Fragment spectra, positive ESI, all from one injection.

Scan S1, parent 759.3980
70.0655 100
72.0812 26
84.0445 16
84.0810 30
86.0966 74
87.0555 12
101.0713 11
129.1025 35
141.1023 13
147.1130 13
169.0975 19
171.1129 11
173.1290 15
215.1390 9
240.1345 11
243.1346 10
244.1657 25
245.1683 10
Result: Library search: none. No confident formula. By mass alone: 173.1290 C8H17N2O2+, 171.1129 C8H15N2O2+, 169.0975 C8H13N2O2+, 147.1130 C6H15N2O2+, 141.1023 C7H13N2O+, 101.0713 C4H9N2O+, 87.0555 C3H7N2O+, 86.0966 C5H12N+, 84.0810 C5H10N+, 84.0445 C4H6NO+, 72.0812 C4H10N+, 70.0655 C4H8N+. Possible markers: 86.0966 (leucine or isoleucine immonium), 84.0810 (lysine or pipecolate immonium), 84.0445 (glutamate or glutamine fragment). Observed at 149 s.

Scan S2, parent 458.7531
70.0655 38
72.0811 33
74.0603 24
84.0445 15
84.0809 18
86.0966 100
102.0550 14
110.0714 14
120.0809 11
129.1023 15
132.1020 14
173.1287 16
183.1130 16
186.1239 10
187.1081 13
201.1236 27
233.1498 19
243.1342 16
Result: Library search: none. No confident formula. By mass alone: 173.1287 C8H17N2O2+, 132.1020 C6H14NO2+, 120.0809 C8H10N+, 110.0714 C5H8N3+, 102.0550 C4H8NO2+, 86.0966 C5H12N+, 84.0809 C5H10N+, 84.0445 C4H6NO+, 74.0603 C3H8NO+, 72.0811 C4H10N+, 70.0655 C4H8N+. Possible markers: 86.0966 (leucine or isoleucine immonium), 84.0809 (lysine or pipecolate immonium), 70.0655 (proline immonium). Observed at 148 s.

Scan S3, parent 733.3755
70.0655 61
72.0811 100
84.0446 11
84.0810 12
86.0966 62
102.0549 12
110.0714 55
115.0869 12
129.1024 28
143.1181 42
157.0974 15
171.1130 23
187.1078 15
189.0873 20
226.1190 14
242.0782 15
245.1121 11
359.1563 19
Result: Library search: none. No confident formula. By mass alone: 171.1130 C8H15N2O2+, 157.0974 C7H13N2O2+, 143.1181 C7H15N2O+, 115.0869 C5H11N2O+, 110.0714 C5H8N3+, 102.0549 C4H8NO2+, 86.0966 C5H12N+, 84.0810 C5H10N+, 84.0446 C4H6NO+, 72.0811 C4H10N+, 70.0655 C4H8N+. Possible markers: 110.0714 (histidine immonium), 86.0966 (leucine or isoleucine immonium), 70.0655 (proline immonium). Observed at 143 s.

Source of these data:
Source: Mus musculus
Acquired on: Q Exactive
Preparation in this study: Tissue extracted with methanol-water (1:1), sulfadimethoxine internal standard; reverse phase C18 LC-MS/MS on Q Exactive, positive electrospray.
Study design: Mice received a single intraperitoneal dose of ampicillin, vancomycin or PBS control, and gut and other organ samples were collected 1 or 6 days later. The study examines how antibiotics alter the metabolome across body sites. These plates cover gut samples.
Sample metadata: extract: methanol-water (1:1); method: reverse phase C18, positive ESI, Q Exactive; material: duodenum
Study: ABX 3D Mouse Plates 1-16
Tags: 3DMouse
MassIVE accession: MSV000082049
